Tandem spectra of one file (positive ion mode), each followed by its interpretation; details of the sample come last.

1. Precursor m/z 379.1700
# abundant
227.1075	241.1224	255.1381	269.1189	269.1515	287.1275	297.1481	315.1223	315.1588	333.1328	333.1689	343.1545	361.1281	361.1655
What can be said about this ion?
Probably not a sample metabolite as such: calcium adduct ion, CaC15H33NO5S+. RT = 308 s

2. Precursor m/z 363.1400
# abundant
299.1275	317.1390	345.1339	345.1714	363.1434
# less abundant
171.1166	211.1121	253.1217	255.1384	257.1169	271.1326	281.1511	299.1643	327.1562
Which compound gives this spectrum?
Fragments with one fitting formula: 171.1166 C13H15+. Formula: undetermined. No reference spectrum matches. RT = 312 s

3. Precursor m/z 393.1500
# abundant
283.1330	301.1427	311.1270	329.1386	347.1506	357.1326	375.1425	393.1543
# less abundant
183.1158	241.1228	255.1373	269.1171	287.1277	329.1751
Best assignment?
Probably not a sample metabolite as such: calcium adduct ion, CaC15H31NO6S+. RT = 300 s

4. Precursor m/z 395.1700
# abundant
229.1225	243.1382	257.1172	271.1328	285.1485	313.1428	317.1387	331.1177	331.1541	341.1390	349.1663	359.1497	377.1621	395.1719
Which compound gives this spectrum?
Ion C20H27O8+, likely [M+H]+ of C20H26O8; structure open. Class: Prenol lipids. RT = 305 s.
Assigned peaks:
  m/z 395.1719 C20H27O8+ precursor
  m/z 359.1497 C20H23O6+ (loss of 2 H2O)
  m/z 341.1390 C20H21O5+ (loss of 3 H2O)
  m/z 331.1541 C19H23O5+ (loss of CH2O2 + H2O)
  m/z 331.1177 C18H19O6+ (loss of C2H8O2)
  m/z 317.1387 C18H21O5+ (loss of C2H6O3)
  m/z 313.1428 C19H21O4+ (loss of CH6O4)
  m/z 285.1485 C18H21O3+
  m/z 271.1328 C17H19O3+
  m/z 257.1172 C16H17O3+
  m/z 243.1382 C16H19O2+
  m/z 229.1225 C15H17O2+

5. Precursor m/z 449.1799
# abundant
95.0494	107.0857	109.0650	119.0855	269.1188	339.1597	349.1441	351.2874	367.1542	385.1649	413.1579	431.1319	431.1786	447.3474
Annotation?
Best ion formula, uncertain: C23H29O9+. RT = 300 s.
Assigned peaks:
  m/z 385.1649 C22H25O6+ (loss of CH2O2 + H2O)
  m/z 367.1542 C22H23O5+ (loss of CH6O4)
  m/z 349.1441 C22H21O4+
  m/z 339.1597 C21H23O4+
  m/z 119.0855 C9H11+
  m/z 109.0650 C7H9O+
  m/z 107.0857 C8H11+
  m/z 95.0494 C6H7O+

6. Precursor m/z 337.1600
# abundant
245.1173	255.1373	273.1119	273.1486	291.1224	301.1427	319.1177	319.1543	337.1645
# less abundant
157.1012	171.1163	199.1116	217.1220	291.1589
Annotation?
Probably not a sample metabolite as such: calcium adduct ion, CaC13H31NO4S+. RT = 309 s

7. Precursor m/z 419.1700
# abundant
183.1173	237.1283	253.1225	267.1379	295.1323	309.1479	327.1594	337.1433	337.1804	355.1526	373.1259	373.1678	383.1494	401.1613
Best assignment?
Mass differences fit 2 H2O to 383.1494. Ranked ion formulas (unconfirmed): C23H23N4O4+ (81% of fragment height). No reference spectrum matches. RT = 301 s

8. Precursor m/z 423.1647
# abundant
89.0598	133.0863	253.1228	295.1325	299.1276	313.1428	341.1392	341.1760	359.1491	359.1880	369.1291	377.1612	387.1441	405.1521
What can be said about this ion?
Mass differences fit 2 H2O to 387.1441, CH2O2 + H2O to 359.1491. Fragments with one fitting formula: 133.0863 C6H13O3+, 89.0598 C4H9O2+. Formula: undetermined. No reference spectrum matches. RT = 309 s

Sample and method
Source given for the study: environmental samples
Instrument: Q Exactive
Study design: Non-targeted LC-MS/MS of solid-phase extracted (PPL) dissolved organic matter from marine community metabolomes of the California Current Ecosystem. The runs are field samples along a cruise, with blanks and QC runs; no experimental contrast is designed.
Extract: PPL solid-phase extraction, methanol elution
Material: seawater dissolved organic matter
Method: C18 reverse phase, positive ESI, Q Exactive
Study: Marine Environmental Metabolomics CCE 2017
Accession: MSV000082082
